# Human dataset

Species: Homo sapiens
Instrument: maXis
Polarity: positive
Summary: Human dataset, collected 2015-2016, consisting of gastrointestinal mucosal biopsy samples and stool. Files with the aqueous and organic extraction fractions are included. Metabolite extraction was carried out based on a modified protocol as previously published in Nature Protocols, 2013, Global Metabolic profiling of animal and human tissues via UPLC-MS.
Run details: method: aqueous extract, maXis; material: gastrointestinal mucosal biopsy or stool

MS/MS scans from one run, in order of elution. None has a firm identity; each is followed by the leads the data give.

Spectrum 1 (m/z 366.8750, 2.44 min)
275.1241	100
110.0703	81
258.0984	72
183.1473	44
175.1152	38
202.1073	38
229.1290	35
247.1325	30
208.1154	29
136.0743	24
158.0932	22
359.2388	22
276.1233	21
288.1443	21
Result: Low-mass fragments fit 110.0703 C5H8N3+. Possible markers: 110.0703 (histidine immonium).

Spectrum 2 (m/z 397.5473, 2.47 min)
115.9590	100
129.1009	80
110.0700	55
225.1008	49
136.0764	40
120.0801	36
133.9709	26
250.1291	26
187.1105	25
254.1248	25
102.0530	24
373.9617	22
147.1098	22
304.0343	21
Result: Low-mass fragments fit 120.0801 C8H10N+, 110.0700 C5H8N3+. Possible markers: 120.0801 (phenylalanine immonium), 110.0700 (histidine immonium).

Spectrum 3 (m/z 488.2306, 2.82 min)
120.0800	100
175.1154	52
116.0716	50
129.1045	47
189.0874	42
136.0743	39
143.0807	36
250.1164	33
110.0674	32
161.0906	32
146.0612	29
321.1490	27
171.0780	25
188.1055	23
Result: Low-mass fragments fit 161.0906 C6H13N2O3+, 143.0807 C6H11N2O2+, 120.0800 C8H10N+. Possible markers: 120.0800 (phenylalanine immonium).

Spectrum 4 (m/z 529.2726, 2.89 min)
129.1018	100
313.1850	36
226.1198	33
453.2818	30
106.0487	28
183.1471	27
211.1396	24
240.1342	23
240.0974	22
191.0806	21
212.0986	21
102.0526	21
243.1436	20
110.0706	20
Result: Low-mass fragments fit 110.0706 C5H8N3+, 106.0487 C3H8NO3+. Possible markers: 110.0706 (histidine immonium).

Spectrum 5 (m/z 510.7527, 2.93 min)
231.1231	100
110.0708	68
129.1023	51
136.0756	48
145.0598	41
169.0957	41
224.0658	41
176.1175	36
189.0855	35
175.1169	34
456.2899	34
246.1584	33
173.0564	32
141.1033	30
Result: Low-mass fragments fit 145.0598 C5H9N2O3+, 136.0756 C8H10NO+. Possible markers: 136.0756 (tyrosine immonium).

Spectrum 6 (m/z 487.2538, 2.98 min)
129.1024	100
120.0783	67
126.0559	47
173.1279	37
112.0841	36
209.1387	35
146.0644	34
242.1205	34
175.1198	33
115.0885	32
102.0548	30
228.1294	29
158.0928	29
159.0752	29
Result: Low-mass fragments fit 159.0752 C6H11N2O3+, 102.0548 C4H8NO2+.

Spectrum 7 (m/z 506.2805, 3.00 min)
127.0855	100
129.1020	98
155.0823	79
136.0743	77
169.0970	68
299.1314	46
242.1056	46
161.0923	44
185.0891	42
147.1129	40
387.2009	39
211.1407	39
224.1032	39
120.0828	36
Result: No annotation.

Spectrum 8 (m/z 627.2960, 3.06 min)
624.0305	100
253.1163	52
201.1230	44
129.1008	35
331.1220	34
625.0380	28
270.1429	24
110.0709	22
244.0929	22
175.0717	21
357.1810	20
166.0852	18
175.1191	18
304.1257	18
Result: Unassigned.
